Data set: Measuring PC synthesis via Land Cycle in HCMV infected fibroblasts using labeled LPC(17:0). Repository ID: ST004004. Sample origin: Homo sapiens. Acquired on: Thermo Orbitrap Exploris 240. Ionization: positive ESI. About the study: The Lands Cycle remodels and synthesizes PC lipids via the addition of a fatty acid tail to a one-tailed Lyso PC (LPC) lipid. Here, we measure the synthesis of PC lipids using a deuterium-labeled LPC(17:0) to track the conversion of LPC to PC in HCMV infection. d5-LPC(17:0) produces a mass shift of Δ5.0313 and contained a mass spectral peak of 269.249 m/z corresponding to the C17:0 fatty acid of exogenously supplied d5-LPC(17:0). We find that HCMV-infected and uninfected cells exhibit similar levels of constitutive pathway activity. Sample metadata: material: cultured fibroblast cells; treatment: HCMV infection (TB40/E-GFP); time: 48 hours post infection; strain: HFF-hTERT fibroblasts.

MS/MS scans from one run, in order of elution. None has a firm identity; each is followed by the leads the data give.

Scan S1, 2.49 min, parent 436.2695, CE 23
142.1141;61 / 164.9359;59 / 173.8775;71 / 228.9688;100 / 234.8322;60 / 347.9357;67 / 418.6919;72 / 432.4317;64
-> Ion formula probably C24H38NO6+. This ion alone may not settle the call. Much of the strong signal is not assigned to this ion.

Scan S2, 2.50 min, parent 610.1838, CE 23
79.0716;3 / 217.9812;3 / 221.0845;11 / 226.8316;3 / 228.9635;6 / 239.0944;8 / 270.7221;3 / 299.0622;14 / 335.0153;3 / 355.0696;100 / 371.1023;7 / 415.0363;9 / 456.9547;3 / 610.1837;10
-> Likely siloxane background ion.

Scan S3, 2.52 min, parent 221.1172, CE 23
63.9591;1 / 90.9768;2 / 109.1012;2 = C8H13+ / 158.1138;1 / 161.0963;2 = C11H13O+ loss of C2H4O2 / 165.0542;1 = C9H9O3+ loss of C4H8 / 193.1222;2 = C12H17O2+ loss of CO / 221.1172;100 = C13H17O3+ precursor
-> Ion formula probably C13H17O3+.

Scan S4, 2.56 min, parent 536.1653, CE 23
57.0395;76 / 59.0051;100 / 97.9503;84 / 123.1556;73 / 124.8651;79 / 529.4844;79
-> Likely siloxane background ion. A better scan would help confirm this.

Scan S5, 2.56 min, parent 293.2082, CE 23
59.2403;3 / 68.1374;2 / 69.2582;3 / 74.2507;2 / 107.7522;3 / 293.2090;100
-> Composition C16H30NaO3+; not identified further. This ion alone may not settle the call.

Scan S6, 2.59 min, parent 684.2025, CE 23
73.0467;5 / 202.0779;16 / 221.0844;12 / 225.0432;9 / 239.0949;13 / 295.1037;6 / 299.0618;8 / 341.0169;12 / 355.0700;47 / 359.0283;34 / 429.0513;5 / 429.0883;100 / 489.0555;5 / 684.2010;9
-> Likely siloxane background ion.

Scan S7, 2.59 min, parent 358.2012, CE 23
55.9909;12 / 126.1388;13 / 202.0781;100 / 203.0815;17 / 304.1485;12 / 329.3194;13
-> Ion formula probably C21H28NO4+. A better scan would help confirm this. Much of the strong signal is not assigned to this ion.

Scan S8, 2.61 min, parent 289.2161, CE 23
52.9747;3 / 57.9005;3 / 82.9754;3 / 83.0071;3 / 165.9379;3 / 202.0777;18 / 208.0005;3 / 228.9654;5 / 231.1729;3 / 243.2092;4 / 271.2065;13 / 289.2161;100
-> Composition C19H29O2+; not identified further. A better scan would help confirm this.

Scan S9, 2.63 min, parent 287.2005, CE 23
62.0335;2 / 74.9938;2 / 134.0232;2 / 172.8334;2 / 202.0659;4 / 227.1431;6 = C16H19O+ loss of C3H8O / 228.9602;2 / 269.1905;8 = C19H25O+ loss of H2O / 287.2006;100 = C19H27O2+ precursor
-> Ion formula probably C19H27O2+.
Chance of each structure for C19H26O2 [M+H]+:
  COc1cc2c(cc1C(C)C)C=C1C(C)(O)CCCC12C (13%)
  androst-5-ene-3,17-dione, CC12CCC3C(CC=C4CC(=O)CCC43C)C1CCC2=O (6%)
  CC12CCC3C(C(=O)C=C4CCCCC43C)C1CCC2=O (4%)
  other (77%)

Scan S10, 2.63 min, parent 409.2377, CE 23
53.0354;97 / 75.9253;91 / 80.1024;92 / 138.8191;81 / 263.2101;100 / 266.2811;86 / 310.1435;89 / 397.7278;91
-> Ion formula probably C26H33O4+. A better scan would help confirm this. Much of the strong signal is not assigned to this ion.

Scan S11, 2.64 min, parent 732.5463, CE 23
80.9479;12 / 115.0756;23 = C6H11O2+ / 117.0910;100 = C6H13O2+ / 175.1330;70 = C9H19O3+ / 216.1385;7 = C14H18NO+ / 233.1751;20 = C12H25O4+ / 262.1284;9 = C11H20NO6+ / 291.2157;12 = C15H31O5+ / 311.2670;7 / 396.4126;7 / 572.3276;7
-> Likely PPG (12), CC(O)COC(C)COC(C)COC(C)COC(C)COC(C)COC(C)COC(C)COC(C)COC(C)COC(C)COC(C)CO (C36H74O13, [M+NH4]+). Class: Organooxygen compounds.
Chance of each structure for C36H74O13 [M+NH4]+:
  PPG (12), CC(O)COC(C)COC(C)COC(C)COC(C)COC(C)COC(C)COC(C)COC(C)COC(C)COC(C)COC(C)CO (86%)
  other (14%)

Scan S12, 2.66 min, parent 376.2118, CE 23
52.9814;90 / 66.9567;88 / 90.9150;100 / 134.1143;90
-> Ion formula probably C21H30NO5+. This ion alone may not settle the call. Much of the strong signal is not assigned to this ion.

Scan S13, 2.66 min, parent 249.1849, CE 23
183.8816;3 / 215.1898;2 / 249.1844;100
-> Composition C16H25O2+; not identified further. A better scan would help confirm this.

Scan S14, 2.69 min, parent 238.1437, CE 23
139.1410;5 / 164.0709;5 = C9H10NO2+ loss of C4H10O / 182.0808;24 = C9H12NO3+ loss of C4H8 / 238.1435;100 = C13H20NO3+ precursor
-> C13H20NO3+; most likely C13H19NO3 as [M+H]+. No structure assigned.

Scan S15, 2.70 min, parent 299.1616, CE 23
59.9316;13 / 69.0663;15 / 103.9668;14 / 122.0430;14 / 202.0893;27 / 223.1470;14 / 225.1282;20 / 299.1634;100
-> Composition C17H24NaO3+; not identified further. This ion alone may not settle the call.

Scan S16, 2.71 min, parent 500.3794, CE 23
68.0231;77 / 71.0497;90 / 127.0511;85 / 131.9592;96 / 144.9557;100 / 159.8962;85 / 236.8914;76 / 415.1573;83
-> Composition C24H54NO9+; not identified further. A better scan would help confirm this. Much of the strong signal is not assigned to this ion.

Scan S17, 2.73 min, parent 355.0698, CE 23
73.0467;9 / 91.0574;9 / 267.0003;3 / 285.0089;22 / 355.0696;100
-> Likely siloxane background ion.

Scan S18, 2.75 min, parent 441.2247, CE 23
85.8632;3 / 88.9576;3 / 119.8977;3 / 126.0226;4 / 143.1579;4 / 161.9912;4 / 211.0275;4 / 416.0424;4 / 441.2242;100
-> Ion formula probably C24H34NaO6+. A better scan would help confirm this.

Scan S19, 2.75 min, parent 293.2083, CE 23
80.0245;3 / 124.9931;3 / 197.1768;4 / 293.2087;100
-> Composition C16H30NaO3+; not identified further. This ion alone may not settle the call.

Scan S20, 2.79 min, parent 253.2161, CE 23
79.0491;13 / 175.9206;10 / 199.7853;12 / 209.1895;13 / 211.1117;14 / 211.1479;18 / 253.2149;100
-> Ion formula probably C16H29O2+. A better scan would help confirm this. The spectrum may be mixed.

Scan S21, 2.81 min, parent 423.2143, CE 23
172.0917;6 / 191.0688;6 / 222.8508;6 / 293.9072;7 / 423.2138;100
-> Ion formula probably C24H32NaO5+. This ion alone may not settle the call.

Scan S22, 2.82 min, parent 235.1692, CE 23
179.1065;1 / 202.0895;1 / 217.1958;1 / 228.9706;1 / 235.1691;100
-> Ion formula probably C15H23O2+.

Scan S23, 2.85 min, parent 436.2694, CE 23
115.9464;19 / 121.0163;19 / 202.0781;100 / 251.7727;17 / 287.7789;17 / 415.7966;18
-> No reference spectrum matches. Formula candidates: C24H38NO6+ (score 0.25, explains 46%).

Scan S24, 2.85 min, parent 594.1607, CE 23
99.4222;16 / 115.6201;16 / 160.7201;18 / 175.4441;16 / 202.0780;100 = C16H10+• / 203.0849;23 = C16H11+ / 401.2753;15
-> Ion formula probably C30H28NO12+. A better scan would help confirm this.

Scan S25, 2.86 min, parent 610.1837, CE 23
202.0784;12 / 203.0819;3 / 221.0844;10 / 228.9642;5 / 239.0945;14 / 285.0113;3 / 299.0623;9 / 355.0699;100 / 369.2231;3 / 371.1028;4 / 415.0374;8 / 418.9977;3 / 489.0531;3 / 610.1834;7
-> Likely siloxane background ion.

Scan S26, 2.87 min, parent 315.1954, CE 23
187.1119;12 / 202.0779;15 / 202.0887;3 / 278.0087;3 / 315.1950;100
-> Composition C20H27O3+; not identified further. A better scan would help confirm this.

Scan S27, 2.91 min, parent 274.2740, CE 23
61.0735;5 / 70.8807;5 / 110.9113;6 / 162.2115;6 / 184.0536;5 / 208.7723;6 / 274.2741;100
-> Ion formula probably C16H36NO2+.

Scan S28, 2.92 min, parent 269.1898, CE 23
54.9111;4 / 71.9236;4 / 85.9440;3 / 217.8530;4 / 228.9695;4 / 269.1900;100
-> Ion formula probably C19H25O+. This ion alone may not settle the call.

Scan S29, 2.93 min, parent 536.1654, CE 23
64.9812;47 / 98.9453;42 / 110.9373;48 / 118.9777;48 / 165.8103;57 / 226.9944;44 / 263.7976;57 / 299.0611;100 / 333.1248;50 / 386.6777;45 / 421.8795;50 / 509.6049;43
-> Likely siloxane background ion. A better scan would help confirm this.
